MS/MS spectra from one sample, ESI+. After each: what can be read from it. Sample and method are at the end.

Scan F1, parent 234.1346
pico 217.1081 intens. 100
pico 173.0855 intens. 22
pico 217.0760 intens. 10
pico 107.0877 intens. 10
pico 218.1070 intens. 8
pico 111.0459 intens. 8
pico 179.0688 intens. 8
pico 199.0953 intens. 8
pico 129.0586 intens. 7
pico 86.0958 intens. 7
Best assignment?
Tentatively Lactone G (AA-DEG), O=C1CCCCC(=O)OCCOCCO1 (C10H16O5, [M+NH4]+). This scan alone may not settle the call. Observed at 2.8 min.
Peaks:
217.1081 = C10H17O5+ (loss of NH3)
199.0953 = C10H15O4+ (loss of H2O + NH3)
Ranked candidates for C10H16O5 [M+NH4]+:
Lactone G (AA-DEG), O=C1CCCCC(=O)OCCOCCO1: 0.51
6-O-ethenyl 1-O-(2-hydroxyethyl) hexanedioate, C=COC(=O)CCCCC(=O)OCCO: 0.04
6-(2-ethenoxyethoxy)-6-oxohexanoic acid, C=COCCOC(=O)CCCCC(=O)O: 0.03
something else: 0.42

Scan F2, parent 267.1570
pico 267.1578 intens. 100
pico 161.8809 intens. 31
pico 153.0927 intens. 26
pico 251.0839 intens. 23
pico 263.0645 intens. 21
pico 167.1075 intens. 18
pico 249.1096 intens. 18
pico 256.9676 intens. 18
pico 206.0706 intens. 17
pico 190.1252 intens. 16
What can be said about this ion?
Tentative composition C15H23O4+. This scan alone may not settle the call. Some main peaks are unassigned, so the spectrum may be mixed. Observed at 2.9 min.

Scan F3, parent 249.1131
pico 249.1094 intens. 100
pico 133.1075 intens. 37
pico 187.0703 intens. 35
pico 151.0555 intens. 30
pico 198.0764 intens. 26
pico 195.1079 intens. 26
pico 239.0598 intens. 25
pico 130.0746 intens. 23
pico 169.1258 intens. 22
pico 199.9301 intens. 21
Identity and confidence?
Tentative composition C14H17O4+. This scan alone may not settle the call. Some main peaks are unassigned, so the spectrum may be mixed. Observed at 2.9 min.

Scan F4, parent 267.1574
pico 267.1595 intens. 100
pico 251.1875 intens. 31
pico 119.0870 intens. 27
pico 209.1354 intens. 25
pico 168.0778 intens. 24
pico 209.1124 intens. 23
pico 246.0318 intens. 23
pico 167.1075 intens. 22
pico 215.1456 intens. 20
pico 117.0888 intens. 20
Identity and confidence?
Tentative composition C15H23O4+. This scan alone may not settle the call. Some main peaks are unassigned, so the spectrum may be mixed. Observed at 3.0 min.

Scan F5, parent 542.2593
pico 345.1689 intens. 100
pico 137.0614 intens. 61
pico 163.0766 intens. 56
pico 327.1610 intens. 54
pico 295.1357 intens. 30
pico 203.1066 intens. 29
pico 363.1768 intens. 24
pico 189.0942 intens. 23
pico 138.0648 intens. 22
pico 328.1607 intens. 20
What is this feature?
Tentative composition C26H40NO11+. Observed at 3.0 min.
Peaks:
363.1768 = C20H27O6+ (loss of C6H13NO5)
345.1689 = C20H25O5+ (loss of C6H15NO6)
328.1607 = C12H26NO9+
203.1066 = C13H15O2+
163.0766 = C10H11O2+

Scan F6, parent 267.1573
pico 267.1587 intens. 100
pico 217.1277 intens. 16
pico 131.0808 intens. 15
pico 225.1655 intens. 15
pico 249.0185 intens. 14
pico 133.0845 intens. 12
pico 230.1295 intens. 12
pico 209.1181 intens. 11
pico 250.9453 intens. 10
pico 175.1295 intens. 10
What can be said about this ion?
Tentative composition C15H23O4+. This scan alone may not settle the call. Observed at 3.1 min.

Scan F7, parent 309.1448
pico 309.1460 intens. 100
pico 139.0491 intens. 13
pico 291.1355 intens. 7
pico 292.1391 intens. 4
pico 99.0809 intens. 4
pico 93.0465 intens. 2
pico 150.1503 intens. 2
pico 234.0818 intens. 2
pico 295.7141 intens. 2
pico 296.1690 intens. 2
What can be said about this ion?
Tentative composition C15H21N2O5+. This scan alone may not settle the call. Observed at 3.1 min.
Peaks:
309.1460 = C15H21N2O5+ (precursor)
291.1355 = C15H19N2O4+ (loss of H2O)
139.0491 = C6H7N2O2+ (loss of C9H14O3)
99.0809 = C6H11O+
Ranked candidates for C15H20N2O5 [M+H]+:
2-[3-(3-nitroanilino)-3-oxopropyl]hexanoic acid, CCCCC(CCC(=O)Nc1cccc([N+](=O)[O-])c1)C(=O)O: 0.29
something else: 0.71

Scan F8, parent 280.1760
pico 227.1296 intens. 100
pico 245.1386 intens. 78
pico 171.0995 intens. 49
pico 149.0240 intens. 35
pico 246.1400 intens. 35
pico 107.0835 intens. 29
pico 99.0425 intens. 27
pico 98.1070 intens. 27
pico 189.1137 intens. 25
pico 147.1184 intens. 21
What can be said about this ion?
Tentative composition C12H26NO6+. Some main peaks are unassigned, so the spectrum may be mixed. Observed at 3.1 min.

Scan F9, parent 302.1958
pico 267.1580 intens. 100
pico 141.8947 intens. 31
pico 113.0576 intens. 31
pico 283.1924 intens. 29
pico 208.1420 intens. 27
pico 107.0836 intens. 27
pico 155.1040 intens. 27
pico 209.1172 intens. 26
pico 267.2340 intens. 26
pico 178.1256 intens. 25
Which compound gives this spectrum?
Tentative composition C15H28NO5+. This scan alone may not settle the call. Some main peaks are unassigned, so the spectrum may be mixed. Observed at 3.1 min.

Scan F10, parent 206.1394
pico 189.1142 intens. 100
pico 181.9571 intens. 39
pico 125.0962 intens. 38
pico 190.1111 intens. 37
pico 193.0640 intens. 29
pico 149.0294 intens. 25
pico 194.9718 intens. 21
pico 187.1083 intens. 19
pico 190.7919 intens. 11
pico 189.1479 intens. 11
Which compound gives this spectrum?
Composition C9H20NO4+; not identified further. This scan alone may not settle the call. Some main peaks are unassigned, so the spectrum may be mixed. Observed at 3.2 min.

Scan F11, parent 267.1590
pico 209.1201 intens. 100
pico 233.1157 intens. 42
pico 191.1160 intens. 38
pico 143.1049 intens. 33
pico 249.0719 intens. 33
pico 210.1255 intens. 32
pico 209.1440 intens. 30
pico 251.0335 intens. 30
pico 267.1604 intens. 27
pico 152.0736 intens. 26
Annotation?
Composition C15H23O4+; not identified further. This scan alone may not settle the call. Some main peaks are unassigned, so the spectrum may be mixed. Observed at 3.2 min.

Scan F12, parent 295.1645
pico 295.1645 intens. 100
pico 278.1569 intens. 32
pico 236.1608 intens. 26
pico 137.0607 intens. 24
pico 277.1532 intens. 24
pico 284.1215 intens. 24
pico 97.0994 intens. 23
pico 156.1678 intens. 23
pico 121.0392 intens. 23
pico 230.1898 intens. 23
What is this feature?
Neutral losses: H2O to 277.1532. Observed at 3.3 min.

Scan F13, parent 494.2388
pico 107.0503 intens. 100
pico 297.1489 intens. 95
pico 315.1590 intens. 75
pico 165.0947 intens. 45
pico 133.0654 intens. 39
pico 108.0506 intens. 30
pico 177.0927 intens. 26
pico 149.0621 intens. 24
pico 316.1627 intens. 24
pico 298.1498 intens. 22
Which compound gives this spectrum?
[M+NH4]+ of C25H32O9; probably O=C(CCc1ccc(O)cc1)CC(CCc1ccc(O)cc1)OC1OC(CO)C(O)C(O)C1O or a near isomer. Observed at 3.3 min.

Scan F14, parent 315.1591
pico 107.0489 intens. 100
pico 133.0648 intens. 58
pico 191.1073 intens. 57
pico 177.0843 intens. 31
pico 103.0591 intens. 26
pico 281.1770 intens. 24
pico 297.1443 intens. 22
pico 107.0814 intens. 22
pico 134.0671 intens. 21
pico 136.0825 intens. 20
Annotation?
Tentative composition C19H23O4+. May be an in-source fragment. Some main peaks are unassigned, so the spectrum may be mixed. Observed at 3.3 min.

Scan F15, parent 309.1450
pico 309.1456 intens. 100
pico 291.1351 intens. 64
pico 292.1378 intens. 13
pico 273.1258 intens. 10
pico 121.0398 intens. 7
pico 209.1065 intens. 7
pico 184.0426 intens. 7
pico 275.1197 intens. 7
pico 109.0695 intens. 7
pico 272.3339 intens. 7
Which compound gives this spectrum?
C15H21N2O5+; most likely C15H20N2O5 as [M+H]+. No structure assigned. This scan alone may not settle the call. Observed at 3.3 min.
Peaks:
309.1456 = C15H21N2O5+ (precursor)
291.1351 = C15H19N2O4+ (loss of H2O)
209.1065 = C14H13N2+ (loss of CH8O5)
121.0398 = C6H5N2O+ (loss of C9H16O4)

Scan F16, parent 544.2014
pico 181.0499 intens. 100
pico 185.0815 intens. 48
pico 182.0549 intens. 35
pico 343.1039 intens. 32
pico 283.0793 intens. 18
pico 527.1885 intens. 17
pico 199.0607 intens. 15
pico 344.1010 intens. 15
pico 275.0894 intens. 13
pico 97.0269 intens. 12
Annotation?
C24H34NO13+; most likely C24H30O13 as [M+NH4]+. No structure assigned. Observed at 3.4 min.
Peaks:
343.1039 = C15H19O9+
283.0793 = C13H15O7+
275.0894 = C15H15O5+
199.0607 = C9H11O5+
185.0815 = C9H13O4+
181.0499 = C9H9O4+
97.0269 = C5H5O2+
Ranked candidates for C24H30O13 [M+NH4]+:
COc1cc(C(=O)OCC2OC(Oc3cc(OC)c(OC)c(OC)c3)C(O)C(O)C2O)cc(OC)c1O: 0.20
something else: 0.80

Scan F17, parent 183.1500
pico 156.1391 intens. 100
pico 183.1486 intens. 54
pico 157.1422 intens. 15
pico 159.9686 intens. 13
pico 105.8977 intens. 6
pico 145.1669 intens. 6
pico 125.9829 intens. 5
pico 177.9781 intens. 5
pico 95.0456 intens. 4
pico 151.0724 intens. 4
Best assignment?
C10H19N2O+; most likely C10H18N2O as [M+H]+. No structure assigned. This scan alone may not settle the call. Observed at 3.4 min.
Peaks:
183.1486 = C10H19N2O+ (precursor)
156.1391 = C9H18NO+ (loss of HCN)

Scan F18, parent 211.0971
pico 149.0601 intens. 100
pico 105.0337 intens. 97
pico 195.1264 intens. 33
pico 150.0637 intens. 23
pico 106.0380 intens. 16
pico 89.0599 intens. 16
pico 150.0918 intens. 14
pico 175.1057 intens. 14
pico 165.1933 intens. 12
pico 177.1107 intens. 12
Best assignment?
Tentatively 2-(2-Hydroxyethoxy)ethyl benzoate, O=C(OCCOCCO)c1ccccc1 (C11H14O4, [M+H]+). Likely class: Benzene and substituted derivatives. This scan alone may not settle the call. Observed at 3.4 min.
Peaks:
149.0601 = C9H9O2+ (loss of C2H6O2)
105.0337 = C7H5O+ (loss of C4H10O3)
89.0599 = C4H9O2+ (loss of C7H6O2)
Ranked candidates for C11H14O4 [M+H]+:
2-(2-Hydroxyethoxy)ethyl benzoate, O=C(OCCOCCO)c1ccccc1: 0.58
something else: 0.42

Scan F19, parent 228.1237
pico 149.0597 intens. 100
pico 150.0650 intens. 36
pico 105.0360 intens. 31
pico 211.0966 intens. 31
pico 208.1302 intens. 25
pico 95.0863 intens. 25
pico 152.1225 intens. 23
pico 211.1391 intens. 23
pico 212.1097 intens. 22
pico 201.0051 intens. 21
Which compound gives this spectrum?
Tentative composition C11H18NO4+. Some main peaks are unassigned, so the spectrum may be mixed. Observed at 3.4 min.

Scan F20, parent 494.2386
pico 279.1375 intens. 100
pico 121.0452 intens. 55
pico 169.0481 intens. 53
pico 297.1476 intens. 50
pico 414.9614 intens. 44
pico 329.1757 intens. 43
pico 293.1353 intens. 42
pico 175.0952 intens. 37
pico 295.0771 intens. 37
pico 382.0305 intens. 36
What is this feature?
Composition C25H36NO9+; not identified further. This scan alone may not settle the call. Some main peaks are unassigned, so the spectrum may be mixed. Observed at 3.4 min.

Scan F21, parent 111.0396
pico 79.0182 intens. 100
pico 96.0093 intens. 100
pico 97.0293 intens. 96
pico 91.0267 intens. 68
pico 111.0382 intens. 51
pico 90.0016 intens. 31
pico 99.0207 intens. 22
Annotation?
No confident match or formula. Observed at 3.4 min.

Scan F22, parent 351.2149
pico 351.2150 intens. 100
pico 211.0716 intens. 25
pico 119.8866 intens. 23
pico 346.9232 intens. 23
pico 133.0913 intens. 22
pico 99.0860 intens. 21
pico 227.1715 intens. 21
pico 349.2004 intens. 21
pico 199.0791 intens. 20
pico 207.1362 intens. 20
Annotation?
Tentative composition C20H31O5+. This scan alone may not settle the call. Some main peaks are unassigned, so the spectrum may be mixed. Observed at 3.5 min.

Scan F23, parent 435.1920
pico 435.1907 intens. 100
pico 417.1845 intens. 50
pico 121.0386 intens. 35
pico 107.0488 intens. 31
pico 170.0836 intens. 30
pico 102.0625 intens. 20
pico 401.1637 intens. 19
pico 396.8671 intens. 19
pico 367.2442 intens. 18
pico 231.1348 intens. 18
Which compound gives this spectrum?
Ranked ion formulas (unconfirmed): C20H32N2NaO5S+ (score 0.16, explains 77%). Observed at 3.6 min.

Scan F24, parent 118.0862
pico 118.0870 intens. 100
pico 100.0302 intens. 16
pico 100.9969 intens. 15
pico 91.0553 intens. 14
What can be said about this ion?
Tentative composition C5H12NO2+. Observed at 3.6 min.

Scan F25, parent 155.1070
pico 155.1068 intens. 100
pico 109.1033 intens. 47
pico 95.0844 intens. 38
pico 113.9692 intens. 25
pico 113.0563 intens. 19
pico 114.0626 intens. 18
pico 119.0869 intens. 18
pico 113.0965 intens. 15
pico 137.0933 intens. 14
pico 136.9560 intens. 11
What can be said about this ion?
C9H15O2+; most likely C9H14O2 as [M+H]+. No structure assigned. Observed at 3.7 min.

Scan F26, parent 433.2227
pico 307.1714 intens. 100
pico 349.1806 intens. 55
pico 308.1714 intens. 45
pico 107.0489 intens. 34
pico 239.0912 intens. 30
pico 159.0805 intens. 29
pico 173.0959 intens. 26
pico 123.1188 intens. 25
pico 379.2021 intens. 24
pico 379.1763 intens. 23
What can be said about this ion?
Tentative composition C24H33O7+. This scan alone may not settle the call. Some main peaks are unassigned, so the spectrum may be mixed. Observed at 3.7 min.

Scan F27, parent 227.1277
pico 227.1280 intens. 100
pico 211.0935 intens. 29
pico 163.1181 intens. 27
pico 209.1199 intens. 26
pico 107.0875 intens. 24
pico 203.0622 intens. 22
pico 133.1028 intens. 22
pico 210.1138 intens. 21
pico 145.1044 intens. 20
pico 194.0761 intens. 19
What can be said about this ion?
Composition C12H19O4+; not identified further. This scan alone may not settle the call. Some main peaks are unassigned, so the spectrum may be mixed. Observed at 3.8 min.

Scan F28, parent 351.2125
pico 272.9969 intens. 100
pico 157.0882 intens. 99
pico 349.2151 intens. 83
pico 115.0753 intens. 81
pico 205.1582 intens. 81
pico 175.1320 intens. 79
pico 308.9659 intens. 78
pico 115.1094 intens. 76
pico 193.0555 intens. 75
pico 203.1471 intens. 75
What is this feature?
Unassigned. Observed at 3.8 min.

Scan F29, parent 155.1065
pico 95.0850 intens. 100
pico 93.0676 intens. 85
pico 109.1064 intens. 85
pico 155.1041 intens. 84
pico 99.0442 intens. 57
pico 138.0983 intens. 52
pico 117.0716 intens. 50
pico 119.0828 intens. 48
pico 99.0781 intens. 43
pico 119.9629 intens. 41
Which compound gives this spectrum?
Neutral losses: C4H8 to 99.0442, C2H4O2 to 95.0850. Observed at 3.9 min.

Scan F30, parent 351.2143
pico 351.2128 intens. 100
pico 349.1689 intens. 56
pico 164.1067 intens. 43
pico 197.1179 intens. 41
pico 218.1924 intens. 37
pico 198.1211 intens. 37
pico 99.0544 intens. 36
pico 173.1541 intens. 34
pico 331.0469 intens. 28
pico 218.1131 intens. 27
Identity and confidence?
Tentative composition C20H31O5+. This scan alone may not settle the call. Observed at 3.9 min.

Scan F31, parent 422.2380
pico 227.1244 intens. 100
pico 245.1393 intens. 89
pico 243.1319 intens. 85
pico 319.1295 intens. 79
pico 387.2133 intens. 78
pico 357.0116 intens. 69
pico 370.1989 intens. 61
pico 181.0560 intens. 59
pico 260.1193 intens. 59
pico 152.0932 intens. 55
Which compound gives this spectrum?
Unassigned. Observed at 4.0 min.

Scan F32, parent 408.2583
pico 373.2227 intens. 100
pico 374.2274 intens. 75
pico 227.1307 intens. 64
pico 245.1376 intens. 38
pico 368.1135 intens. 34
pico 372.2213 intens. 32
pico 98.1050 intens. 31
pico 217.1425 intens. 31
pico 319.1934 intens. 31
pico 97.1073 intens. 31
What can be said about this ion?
Neutral losses: H2O + NH3 to 373.2227. Observed at 4.0 min.

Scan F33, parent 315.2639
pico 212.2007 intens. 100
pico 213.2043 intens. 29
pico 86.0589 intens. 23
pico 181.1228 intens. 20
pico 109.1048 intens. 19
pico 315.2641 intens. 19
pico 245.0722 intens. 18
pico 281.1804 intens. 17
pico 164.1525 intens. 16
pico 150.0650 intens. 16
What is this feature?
Composition C17H35N2O3+; not identified further. This scan alone may not settle the call. Some main peaks are unassigned, so the spectrum may be mixed. Observed at 4.1 min.

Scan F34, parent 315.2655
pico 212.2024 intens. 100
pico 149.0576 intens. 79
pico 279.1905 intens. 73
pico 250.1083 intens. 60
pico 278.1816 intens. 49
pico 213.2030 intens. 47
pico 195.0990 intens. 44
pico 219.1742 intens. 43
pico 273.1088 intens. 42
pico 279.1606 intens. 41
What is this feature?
Composition C17H35N2O3+; not identified further. This scan alone may not settle the call. Some main peaks are unassigned, so the spectrum may be mixed. Observed at 4.1 min.

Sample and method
Organism or sample type: Homo sapiens
Mass spectrometer: maXis
Method: C18 positive ESI, maXis Q-TOF
Treatment: common beauty products applied
Time: week 6.5
Material: skin swab, Arm
Clinical group: healthy
Project: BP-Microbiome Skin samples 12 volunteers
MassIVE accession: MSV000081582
